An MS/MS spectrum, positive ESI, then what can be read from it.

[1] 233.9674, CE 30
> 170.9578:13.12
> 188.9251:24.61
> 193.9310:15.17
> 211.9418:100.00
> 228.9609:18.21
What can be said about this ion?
Reads as inorganic or metal-containing ion. Retention 9.2 min.

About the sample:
Organism: Zea mays
Acquired on: Thermo Q Exactive Orbitrap
Study design: Maize plants were grown under different temperature regimes (normal, hot day, hot day and hot night). Developing kernels were sampled at several days after pollination.
Sample: treatment: control temperature (normal day / normal night); method: positive mode; material: Maize kernel; time: 16 days after pollination; chromatography: Reversed phase; ACE Excel 2 C18-PFP (100 x 2.1mm, 2um)
Dataset: 2014 Biotron Experiment Metabolites
